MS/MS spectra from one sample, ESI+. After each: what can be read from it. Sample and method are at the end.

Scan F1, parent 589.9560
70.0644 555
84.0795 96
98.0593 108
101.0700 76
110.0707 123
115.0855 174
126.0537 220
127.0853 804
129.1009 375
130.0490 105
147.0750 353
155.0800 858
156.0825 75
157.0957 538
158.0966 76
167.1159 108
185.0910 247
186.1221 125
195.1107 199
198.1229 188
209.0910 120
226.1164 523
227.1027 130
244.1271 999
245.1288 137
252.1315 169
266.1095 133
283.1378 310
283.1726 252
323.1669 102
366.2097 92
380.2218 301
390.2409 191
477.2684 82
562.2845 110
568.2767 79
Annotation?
Small ions: 101.0700 C4H9N2O+, 70.0644 C4H8N+. Commonly read as 70.0644 (proline immonium), though other structures fit. No formula scored well. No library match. Eluted at 2.6 min.

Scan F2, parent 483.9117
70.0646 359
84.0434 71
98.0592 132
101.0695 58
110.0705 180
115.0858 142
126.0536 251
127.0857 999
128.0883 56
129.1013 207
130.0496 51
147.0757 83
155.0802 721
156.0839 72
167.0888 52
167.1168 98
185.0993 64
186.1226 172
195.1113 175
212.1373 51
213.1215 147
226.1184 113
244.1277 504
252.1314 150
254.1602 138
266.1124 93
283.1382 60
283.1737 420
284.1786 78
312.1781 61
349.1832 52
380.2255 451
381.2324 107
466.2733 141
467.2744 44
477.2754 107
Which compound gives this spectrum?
Small ions: 147.0757 C5H11N2O3+, 115.0858 C5H11N2O+, 70.0646 C4H8N+. Commonly read as 70.0646 (proline immonium), though other structures fit. No formula scored well. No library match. Eluted at 2.6 min.

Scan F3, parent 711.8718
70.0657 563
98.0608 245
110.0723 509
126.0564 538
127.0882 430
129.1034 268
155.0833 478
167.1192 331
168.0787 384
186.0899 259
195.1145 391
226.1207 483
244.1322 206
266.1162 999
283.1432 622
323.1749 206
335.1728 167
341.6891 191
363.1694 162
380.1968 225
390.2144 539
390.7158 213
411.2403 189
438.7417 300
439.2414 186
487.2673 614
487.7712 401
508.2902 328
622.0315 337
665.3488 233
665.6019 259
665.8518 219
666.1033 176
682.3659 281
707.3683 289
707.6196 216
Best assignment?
Small ions: 127.0882 C6H11N2O+, 126.0564 C6H8NO2+, 70.0657 C4H8N+. Commonly read as 70.0657 (proline immonium), though other structures fit. No formula scored well. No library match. Eluted at 2.7 min.

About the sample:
Organism: Homo sapiens
Mass spectrometer: maXis
Extract: methanol
Material: saliva
Method: Vials
Time: time point 4
Project: SEED - Saliva Metabolomics
Keywords: SEED, Saliva
